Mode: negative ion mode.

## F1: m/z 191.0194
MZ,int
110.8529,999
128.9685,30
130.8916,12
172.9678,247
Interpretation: Reads as inorganic or metal-containing ion. A better scan would help confirm this. The spectrum may be mixed. Eluted at 20.2 min. Energy setting: 35.

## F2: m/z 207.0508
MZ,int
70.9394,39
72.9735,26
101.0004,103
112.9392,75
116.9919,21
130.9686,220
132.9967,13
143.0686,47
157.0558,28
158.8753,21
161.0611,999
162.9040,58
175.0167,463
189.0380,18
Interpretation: Best ion formula, uncertain: C7H11O7-. A better scan would help confirm this. Some main peaks are unassigned, so the spectrum may be mixed. Eluted at 19.9 min. Energy setting: 35.

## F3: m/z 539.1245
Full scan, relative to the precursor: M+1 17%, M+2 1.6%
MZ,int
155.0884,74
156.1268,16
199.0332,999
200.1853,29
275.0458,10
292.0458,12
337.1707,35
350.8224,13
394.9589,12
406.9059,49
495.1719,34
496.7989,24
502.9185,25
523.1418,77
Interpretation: Tentative formulas, best first: C31H21F2N2O3S- (score 0.45, explains 56%). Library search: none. Eluted at 21.3 min. Energy setting: 35.

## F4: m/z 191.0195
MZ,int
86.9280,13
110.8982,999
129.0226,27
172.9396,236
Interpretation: Best ion formula, uncertain: C6H7O7-. Some main peaks are unassigned, so the spectrum may be mixed. The spectrum may be mixed. Eluted at 20.6 min. Energy setting: 35.

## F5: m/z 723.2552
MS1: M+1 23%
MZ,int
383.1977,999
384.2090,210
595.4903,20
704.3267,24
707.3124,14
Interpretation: Tentative formulas, best first: C40H39N2O11- (score 0.21, explains 78%). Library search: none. Eluted at 21.0 min. Energy setting: 35.

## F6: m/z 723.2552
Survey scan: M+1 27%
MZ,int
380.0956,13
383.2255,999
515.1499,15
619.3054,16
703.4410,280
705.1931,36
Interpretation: Tentative formulas, best first: C40H39N2O11- (score 0.17, explains 59%). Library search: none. Eluted at 20.8 min. Energy setting: 35.

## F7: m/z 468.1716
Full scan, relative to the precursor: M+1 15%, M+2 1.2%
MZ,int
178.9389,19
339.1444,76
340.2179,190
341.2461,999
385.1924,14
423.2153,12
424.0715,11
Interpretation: Formula: undetermined. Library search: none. Eluted at 21.4 min. Energy setting: 35.

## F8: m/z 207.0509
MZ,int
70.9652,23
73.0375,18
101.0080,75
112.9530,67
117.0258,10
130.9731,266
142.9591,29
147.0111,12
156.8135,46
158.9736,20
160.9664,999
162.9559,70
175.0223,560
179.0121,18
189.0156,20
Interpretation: Best ion formula, uncertain: C7H11O7-. Some main peaks are unassigned, so the spectrum may be mixed. The spectrum may be mixed. Eluted at 19.9 min. Energy setting: 35.

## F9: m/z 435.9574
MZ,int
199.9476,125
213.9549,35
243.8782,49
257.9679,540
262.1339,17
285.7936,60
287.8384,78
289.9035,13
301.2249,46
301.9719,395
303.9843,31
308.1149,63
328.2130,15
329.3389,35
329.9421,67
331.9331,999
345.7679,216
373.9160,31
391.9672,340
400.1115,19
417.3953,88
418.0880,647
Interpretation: Reads as inorganic or metal-containing ion. Eluted at 20.3 min. Energy setting: 35.

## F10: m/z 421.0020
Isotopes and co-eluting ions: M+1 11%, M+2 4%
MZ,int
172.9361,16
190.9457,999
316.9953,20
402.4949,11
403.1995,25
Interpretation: Reads as inorganic or metal-containing ion. Eluted at 20.3 min. Energy setting: 35.

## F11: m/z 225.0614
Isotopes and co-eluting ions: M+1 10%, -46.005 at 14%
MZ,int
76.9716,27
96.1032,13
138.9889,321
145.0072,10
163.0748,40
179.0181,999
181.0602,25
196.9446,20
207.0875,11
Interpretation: Ion formula C7H13O8-; adduct and structure open. A better scan would help confirm this. Eluted at 20.0 min. Energy setting: 35.

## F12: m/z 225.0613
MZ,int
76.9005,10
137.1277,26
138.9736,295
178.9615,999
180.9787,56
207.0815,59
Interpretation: Best ion formula, uncertain: C7H13O8-. Some main peaks are unassigned, so the spectrum may be mixed. The spectrum may be mixed. Eluted at 19.6 min. Energy setting: 35.

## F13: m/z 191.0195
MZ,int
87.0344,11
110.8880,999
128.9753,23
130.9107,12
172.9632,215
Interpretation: Reads as inorganic or metal-containing ion. A better scan would help confirm this. The spectrum may be mixed. Eluted at 20.1 min. Energy setting: 35.

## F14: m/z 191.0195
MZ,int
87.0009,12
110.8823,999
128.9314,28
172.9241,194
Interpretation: Best ion formula, uncertain: C6H7O7-. Some main peaks are unassigned, so the spectrum may be mixed. The spectrum may be mixed. Eluted at 20.6 min. Energy setting: 35.

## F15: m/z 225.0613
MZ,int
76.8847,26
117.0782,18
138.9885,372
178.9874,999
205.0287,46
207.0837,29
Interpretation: Best ion formula, uncertain: C7H13O8-. Some main peaks are unassigned, so the spectrum may be mixed. The spectrum may be mixed. Eluted at 19.7 min. Energy setting: 35.

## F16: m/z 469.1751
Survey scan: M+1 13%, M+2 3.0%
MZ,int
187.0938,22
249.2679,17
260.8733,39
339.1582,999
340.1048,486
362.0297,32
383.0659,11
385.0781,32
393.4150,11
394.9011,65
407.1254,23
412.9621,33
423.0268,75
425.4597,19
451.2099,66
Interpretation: Tentative formulas, best first: C26H27F2N2O2S- (score 0.47, explains 53%). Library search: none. Eluted at 21.4 min. Energy setting: 35.

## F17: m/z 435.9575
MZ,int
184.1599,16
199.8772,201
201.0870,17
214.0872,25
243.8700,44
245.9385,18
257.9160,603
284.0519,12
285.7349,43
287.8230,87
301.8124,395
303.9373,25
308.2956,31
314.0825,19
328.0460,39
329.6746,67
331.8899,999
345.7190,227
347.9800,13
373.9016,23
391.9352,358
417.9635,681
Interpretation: Reads as inorganic or metal-containing ion. Eluted at 20.3 min. Energy setting: 35.

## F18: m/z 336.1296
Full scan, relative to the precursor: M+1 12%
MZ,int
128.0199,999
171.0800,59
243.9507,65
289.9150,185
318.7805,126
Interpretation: Tentative formulas, best first: C13H22NO9- (score 0.72, explains 44%). If right, neutral C13H23NO9, [M-H]-. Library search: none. Eluted at 21.0 min. Energy setting: 35.

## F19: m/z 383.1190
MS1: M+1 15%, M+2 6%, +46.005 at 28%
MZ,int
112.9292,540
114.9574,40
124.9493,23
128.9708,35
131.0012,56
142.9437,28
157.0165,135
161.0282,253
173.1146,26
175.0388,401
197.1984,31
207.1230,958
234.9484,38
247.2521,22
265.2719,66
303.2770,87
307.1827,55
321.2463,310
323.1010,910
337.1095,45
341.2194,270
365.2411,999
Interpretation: Best ion formula, uncertain: C14H23O12-. Some main peaks are unassigned, so the spectrum may be mixed. Eluted at 20.8 min. Energy setting: 35.

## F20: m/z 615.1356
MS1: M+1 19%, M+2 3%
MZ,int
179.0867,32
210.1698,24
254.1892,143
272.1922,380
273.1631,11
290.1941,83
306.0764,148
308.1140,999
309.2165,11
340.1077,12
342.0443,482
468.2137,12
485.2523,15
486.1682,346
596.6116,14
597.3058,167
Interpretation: Tentative formulas, best first: C21H33N2O15P2- (score 0.19, explains 83%). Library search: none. Eluted at 20.7 min. Energy setting: 35.

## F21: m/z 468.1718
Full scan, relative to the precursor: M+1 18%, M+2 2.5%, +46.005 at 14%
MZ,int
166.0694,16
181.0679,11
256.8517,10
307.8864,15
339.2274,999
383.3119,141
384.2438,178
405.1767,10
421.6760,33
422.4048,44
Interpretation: Tentative formulas, best first: C19H34NO8S2- (score 0.12, explains 45%). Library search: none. Eluted at 20.8 min. Energy setting: 35.

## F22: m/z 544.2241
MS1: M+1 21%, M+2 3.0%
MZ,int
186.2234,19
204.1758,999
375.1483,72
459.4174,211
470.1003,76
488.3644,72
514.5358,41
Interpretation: Tentative formulas, best first: C34H30N3O4- (score 0.16, explains 54%). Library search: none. Eluted at 20.8 min. Energy setting: 35.

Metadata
Listed for the study as a whole: Petroselinum crispum, blank sample
Mass spectrometer: LTQ-FT (Thermo Fisher Scientific)
Sample: tissue: root; cultivar: Paramount; treatment: cultivation shelf grown, 34S labeled; organism: Petroselinum crispum
Data set: LC-MS analysis of parsley
